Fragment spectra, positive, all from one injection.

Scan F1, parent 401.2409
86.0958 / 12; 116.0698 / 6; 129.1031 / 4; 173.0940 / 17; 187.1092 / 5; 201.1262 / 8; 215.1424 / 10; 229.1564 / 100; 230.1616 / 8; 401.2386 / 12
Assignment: Likely formula C18H32N4O6 ([M+H]+, ion C18H33N4O6+). A better scan would help confirm this. Observed at 2.2 min.
Possible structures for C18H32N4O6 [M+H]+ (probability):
- CCC(C)C(NC(=O)C1CCCN1C(=O)C(C)NC(=O)C(N)C(C)O)C(=O)O (in silico) 6%
- CCC(C)C(NC(=O)C1CCCN1C(=O)C(NC(=O)C(C)N)C(C)O)C(=O)O (in silico) 5%
- something else 89%
Assigned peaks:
- 401.2386: precursor
- 229.1564: C11H21N2O3+
- 187.1092: C8H15N2O3+
- 173.0940: C7H13N2O3+
- 86.0958: C5H12N+

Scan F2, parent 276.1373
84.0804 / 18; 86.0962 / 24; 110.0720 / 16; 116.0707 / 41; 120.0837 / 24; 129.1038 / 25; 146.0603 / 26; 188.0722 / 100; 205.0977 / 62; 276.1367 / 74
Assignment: [M+H]+ of C14H17N3O3; a weak lead is Alanyl-tryptophan, CC(N)C(=O)NC(Cc1c[nH]c2ccccc12)C(=O)O or something close to it. Class: Carboxylic acids and derivatives. Observed at 2.2 min.
Possible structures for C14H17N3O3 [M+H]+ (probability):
- Alanyl-tryptophan, CC(N)C(=O)NC(Cc1c[nH]c2ccccc12)C(=O)O 55%
- CNCC(=O)NC(Cc1c[nH]c2ccccc12)C(=O)O 4%
- something else 41%
Assigned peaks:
- 276.1367: precursor
- 205.0977: C11H13N2O2+ (loss of C3H5NO)
- 188.0722: C11H10NO2+ (loss of C3H8N2O)
- 146.0603: C9H8NO+
- 129.1038: C6H13N2O+
- 116.0707: C5H10NO2+
- 110.0720: C5H8N3+
- 86.0962: C5H12N+
- 84.0804: C5H10N+

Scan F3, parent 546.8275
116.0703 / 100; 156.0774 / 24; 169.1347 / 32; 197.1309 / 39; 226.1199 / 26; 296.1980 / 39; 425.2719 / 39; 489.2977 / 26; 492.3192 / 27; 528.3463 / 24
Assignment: Small ions: 116.0703 C5H10NO2+. Observed at 4.5 min.

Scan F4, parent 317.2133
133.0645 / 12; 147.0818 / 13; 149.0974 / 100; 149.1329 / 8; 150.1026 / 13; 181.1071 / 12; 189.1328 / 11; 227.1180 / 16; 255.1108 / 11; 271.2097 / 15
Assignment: Likely formula C20H28O3 ([M+H]+, ion C20H29O3+). Observed at 4.8 min.
Possible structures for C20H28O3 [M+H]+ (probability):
- 12-Hydroxydehydroabietic Acid, CC(C)c1cc2c(cc1O)C1(C)CCCC(C)(C(=O)O)C1CC2 14%
- 4beta-Carboxy-19-nortotarol, CC(C)c1c(O)ccc2c1CCC1C(C)(C(=O)O)CCCC21C 4%
- something else 82%
Assigned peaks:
- 271.2097: C19H27O+ (loss of CH2O2)
- 149.1329: C11H17+
- 149.0974: C10H13O+
- 147.0818: C10H11O+
- 133.0645: C9H9O+

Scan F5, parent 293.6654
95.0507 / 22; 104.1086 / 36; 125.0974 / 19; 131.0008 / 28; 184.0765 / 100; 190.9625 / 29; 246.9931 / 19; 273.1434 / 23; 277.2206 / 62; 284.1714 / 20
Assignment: Unknown. Observed at 8.1 min.

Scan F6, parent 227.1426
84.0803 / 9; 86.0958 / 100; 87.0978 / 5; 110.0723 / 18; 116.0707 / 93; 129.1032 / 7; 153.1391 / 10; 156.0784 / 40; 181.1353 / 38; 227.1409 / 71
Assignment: Neutral losses: CH2O2 to 181.1353. Observed at 2.1 min.

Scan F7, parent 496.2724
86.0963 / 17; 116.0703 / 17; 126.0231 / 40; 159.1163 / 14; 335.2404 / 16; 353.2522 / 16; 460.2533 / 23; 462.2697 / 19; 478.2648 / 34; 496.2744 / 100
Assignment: Tentative composition C26H42NO6S+. Observed at 3.7 min.
Assigned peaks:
- 496.2744: precursor
- 478.2648: C26H40NO5S+ (loss of H2O)
- 460.2533: C26H38NO4S+ (loss of 2 H2O)
- 159.1163: C12H15+
- 126.0231: C2H8NO3S+
- 116.0703: C5H10NO2+
- 86.0963: C5H12N+

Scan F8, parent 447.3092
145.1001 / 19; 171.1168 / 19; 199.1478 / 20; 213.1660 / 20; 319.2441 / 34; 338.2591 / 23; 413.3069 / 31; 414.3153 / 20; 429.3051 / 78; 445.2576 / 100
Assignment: Tentative composition C27H43O5+. A better scan would help confirm this. Observed at 5.1 min.
Assigned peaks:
- 429.3051: C27H41O4+ (loss of H2O)
- 319.2441: C24H31+
- 213.1660: C16H21+
- 199.1478: C15H19+
- 171.1168: C13H15+
- 145.1001: C11H13+

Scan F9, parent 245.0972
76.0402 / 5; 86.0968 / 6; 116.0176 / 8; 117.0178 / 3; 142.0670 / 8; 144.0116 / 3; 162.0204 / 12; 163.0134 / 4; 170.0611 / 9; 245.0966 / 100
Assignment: Ion formula C10H17N2O3S+; adduct and structure open. A better scan would help confirm this. Observed at 3.3 min.

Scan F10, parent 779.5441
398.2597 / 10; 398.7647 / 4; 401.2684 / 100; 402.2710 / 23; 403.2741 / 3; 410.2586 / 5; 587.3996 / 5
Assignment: A weak lead: MG 20:4, C23H38O4, [2M+Na]+. Another ion of the same compound would help confirm this. Observed at 9.2 min.

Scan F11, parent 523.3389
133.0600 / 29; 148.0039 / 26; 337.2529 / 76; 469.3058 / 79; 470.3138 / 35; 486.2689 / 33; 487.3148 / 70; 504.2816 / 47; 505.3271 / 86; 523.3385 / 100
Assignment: [M+H]+ of C28H46N2O7; probably Asn-CA, CC(CCC(=O)NC(CC(N)=O)C(=O)O)C1CCC2C3C(O)CC4CC(O)CCC4(C)C3CC(O)C12C or a near isomer. Class: Steroids and steroid derivatives. Observed at 4.8 min.
Possible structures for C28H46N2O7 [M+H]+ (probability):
- Asn-CA, CC(CCC(=O)NC(CC(N)=O)C(=O)O)C1CCC2C3C(O)CC4CC(O)CCC4(C)C3CC(O)C12C 18%
- something else 82%
Assigned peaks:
- 523.3385: precursor
- 505.3271: C28H45N2O6+ (loss of H2O)
- 487.3148: C28H43N2O5+ (loss of 2 H2O)
- 470.3138: C25H44NO7+ (loss of C3H3N)
- 469.3058: C28H41N2O4+ (loss of 3 H2O)
- 337.2529: C19H33N2O3+
- 133.0600: C4H9N2O3+

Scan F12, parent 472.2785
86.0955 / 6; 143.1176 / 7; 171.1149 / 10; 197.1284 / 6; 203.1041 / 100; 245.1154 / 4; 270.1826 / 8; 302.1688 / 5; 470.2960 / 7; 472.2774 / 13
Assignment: Tentative composition C21H38N5O7+. Another ion of the same compound would help confirm this. Observed at 2.5 min.
Assigned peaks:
- 472.2774: precursor
- 270.1826: C13H24N3O3+
- 203.1041: C8H15N2O4+
- 197.1284: C10H17N2O2+
- 171.1149: C8H15N2O2+
- 143.1176: C7H15N2O+
- 86.0955: C5H12N+

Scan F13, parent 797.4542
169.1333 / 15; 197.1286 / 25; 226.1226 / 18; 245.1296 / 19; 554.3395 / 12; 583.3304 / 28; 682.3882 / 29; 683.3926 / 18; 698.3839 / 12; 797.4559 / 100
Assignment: Likely formula C40H60N8O9 ([M+H]+, ion C40H61N8O9+). Observed at 3.8 min.
Possible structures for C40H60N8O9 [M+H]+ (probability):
- CC(C)CC(NC(=O)C(Cc1ccccc1)NC(=O)C1CCCN1C(=O)C1CCCN1C(=O)C(N)C(C)C)C(=O)NC(CCC(N)=O)C(=O)N1CCCC1C(=O)O 12%
- something else 88%
Assigned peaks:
- 797.4559: precursor
- 226.1226: C15H16NO+
- 169.1333: C9H17N2O+

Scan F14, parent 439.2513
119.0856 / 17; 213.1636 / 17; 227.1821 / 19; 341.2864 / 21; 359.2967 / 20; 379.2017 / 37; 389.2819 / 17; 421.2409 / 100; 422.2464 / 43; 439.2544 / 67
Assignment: Neutral losses: H2O to 421.2409, SO3 to 359.2967. Observed at 4.4 min.

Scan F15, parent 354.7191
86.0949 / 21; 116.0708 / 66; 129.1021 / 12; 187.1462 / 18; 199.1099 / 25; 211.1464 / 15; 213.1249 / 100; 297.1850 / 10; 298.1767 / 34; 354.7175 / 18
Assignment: Small ions: 116.0708 C5H10NO2+, 86.0949 C5H12N+. Commonly read as 86.0949 (leucine or isoleucine immonium), though other structures fit. Observed at 2.9 min.

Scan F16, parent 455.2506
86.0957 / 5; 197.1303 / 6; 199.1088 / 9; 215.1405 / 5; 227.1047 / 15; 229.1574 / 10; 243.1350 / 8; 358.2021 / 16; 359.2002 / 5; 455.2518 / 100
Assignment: Small ions: 86.0957 C5H12N+. Commonly read as 86.0957 (leucine or isoleucine immonium), though other structures fit. Observed at 2.4 min.

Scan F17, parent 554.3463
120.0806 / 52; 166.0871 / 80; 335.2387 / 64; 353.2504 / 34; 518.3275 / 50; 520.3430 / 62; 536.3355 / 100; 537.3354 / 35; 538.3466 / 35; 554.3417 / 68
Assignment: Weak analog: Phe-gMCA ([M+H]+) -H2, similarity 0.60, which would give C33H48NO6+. Candidate ion formulas, none certain: C26H53NO9P+ (score 0.70, explains 91%). If right, neutral C26H52NO9P, [M+H]+. Under C26H53NO9P+: assigned ions: 536.3355 C26H51NO8P+, 518.3275 C26H49NO7P+, 335.2387 C17H36O4P+, 166.0871 C9H12NO2+, 120.0806 C8H10N+. Neutral losses: H2O to 536.3355, 2 H2O to 518.3275. Observed at 5.9 min.

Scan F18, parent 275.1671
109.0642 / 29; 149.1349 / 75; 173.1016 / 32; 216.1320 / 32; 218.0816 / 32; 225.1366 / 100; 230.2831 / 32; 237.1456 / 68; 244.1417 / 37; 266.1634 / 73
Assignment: Not annotated. Observed at 6.0 min.

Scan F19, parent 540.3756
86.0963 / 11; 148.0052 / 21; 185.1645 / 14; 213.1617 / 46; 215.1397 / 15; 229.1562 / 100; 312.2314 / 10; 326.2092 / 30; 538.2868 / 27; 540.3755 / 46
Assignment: Likely formula C27H49N5O6 ([M+H]+, ion C27H50N5O6+). A better scan would help confirm this. Observed at 3.8 min.
Assigned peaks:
- 326.2092: C16H28N3O4+
- 312.2314: C16H30N3O3+
- 229.1562: C11H21N2O3+
- 215.1397: C10H19N2O3+
- 213.1617: C11H21N2O2+
- 185.1645: C10H21N2O+
- 86.0963: C5H12N+

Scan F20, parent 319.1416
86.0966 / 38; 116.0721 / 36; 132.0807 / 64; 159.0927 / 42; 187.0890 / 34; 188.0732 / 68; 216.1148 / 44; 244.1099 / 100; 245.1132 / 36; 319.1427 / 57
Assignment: Tentative composition C15H19N4O4+. Observed at 2.2 min.
Possible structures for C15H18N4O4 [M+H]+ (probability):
- NCC(=O)NC(Cc1c[nH]c2ccccc12)C(=O)NCC(=O)O 32%
- NC(Cc1c[nH]c2ccccc12)C(=O)NCC(=O)NCC(=O)O 3%
- something else 65%
Assigned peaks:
- 319.1427: precursor
- 244.1099: C13H14N3O2+ (loss of C2H5NO2)
- 216.1148: C12H14N3O+
- 188.0732: C11H10NO2+
- 187.0890: C11H11N2O+
- 159.0927: C10H11N2+
- 132.0807: C9H10N+
- 116.0721: C5H10NO2+
- 86.0966: C5H12N+

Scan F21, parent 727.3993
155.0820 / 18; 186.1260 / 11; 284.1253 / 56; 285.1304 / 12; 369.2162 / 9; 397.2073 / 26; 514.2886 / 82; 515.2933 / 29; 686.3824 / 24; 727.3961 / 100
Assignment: Tentative composition C32H55N8O11+. Observed at 2.9 min.
Assigned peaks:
- 727.3961: precursor
- 686.3824: C30H52N7O11+ (loss of C2H3N)
- 155.0820: C7H11N2O2+

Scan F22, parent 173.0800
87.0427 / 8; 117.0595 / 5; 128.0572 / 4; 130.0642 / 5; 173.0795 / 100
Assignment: Tentative composition C8H13O4+. Observed at 13.7 min.
Assigned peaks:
- 173.0795: precursor
- 87.0427: C4H7O2+ (loss of C4H6O2)

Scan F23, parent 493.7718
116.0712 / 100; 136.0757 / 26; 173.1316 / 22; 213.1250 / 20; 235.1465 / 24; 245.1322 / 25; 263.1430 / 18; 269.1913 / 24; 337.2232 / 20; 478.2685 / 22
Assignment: Small ions: 116.0712 C5H10NO2+. Observed at 4.2 min.

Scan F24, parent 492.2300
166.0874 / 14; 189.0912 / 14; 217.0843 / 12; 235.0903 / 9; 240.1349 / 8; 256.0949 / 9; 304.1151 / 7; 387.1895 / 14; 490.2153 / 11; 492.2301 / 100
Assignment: Unassigned. Observed at 1.3 min.

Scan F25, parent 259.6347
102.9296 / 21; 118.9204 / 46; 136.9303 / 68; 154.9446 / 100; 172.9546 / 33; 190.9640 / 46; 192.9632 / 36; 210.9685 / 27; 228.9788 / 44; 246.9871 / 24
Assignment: Reads as inorganic or metal-containing ion. Observed at 7.8 min.

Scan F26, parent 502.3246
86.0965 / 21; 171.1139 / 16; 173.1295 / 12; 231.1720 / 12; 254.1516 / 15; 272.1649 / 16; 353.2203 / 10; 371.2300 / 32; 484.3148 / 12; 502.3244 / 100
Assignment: Tentative composition C23H44N5O7+. Observed at 2.9 min.
Possible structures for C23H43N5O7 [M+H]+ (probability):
- CCC(C)C(N)C(=O)NCC(=O)NC(CO)C(=O)NC(C(=O)NC(C(=O)O)C(C)CC)C(C)CC 10%
- CCC(C)C(NC(=O)C(CC(C)C)NC(=O)C(N)CO)C(=O)NCC(=O)NC(CC(C)C)C(=O)O 4%
- CCC(C)C(N)C(=O)NCC(=O)NC(C(=O)NC(C(=O)NC(C(=O)O)C(C)CC)C(C)C)C(C)O (in silico) 4%
- something else 82%
Assigned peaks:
- 502.3244: precursor
- 484.3148: C23H42N5O6+ (loss of H2O)
- 272.1649: C17H22NO2+
- 254.1516: C12H20N3O3+
- 231.1720: C11H23N2O3+
- 173.1295: C8H17N2O2+
- 171.1139: C8H15N2O2+
- 86.0965: C5H12N+

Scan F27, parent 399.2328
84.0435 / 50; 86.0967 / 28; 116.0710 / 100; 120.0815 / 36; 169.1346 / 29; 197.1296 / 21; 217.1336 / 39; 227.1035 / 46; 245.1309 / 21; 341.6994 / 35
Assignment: Candidate ion formulas, none certain: C20H35N2O4S+ (score 0.11, explains 83%). Small ions: 116.0710 C5H10NO2+, 86.0967 C5H12N+. Commonly read as 86.0967 (leucine or isoleucine immonium), though other structures fit. Observed at 3.7 min.

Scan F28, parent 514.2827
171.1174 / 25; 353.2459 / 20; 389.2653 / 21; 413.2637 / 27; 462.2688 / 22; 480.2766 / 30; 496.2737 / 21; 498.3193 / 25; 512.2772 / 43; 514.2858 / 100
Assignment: Neutral losses: H2O to 496.2737. Observed at 5.1 min.

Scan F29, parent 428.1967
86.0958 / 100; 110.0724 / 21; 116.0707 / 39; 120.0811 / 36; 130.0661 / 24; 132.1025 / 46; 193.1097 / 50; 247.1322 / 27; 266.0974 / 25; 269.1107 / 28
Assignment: Small ions: 116.0707 C5H10NO2+, 86.0958 C5H12N+. Commonly read as 86.0958 (leucine or isoleucine immonium), though other structures fit. Observed at 3.4 min.

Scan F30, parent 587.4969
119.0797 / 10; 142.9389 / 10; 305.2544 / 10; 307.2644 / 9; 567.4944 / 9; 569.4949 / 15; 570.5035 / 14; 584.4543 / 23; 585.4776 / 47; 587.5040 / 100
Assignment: Neutral losses: HF to 567.4944. Observed at 12.7 min.

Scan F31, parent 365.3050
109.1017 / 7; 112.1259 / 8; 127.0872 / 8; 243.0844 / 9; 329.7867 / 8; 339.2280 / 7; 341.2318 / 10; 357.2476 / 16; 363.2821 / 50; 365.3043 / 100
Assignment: Tentative composition C21H42NaO3+. A better scan would help confirm this. Observed at 10.6 min.

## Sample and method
Sample origin: Mus musculus
MS platform: maXis
Treatment: high-fat diet
Time: 11 months
Antibiotics: none
Extract: ethanol-water (9:1)
Material: feces
Strain: C57Bl/6
Method: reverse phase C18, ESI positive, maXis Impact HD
Health: SI, NASH, obese
Title: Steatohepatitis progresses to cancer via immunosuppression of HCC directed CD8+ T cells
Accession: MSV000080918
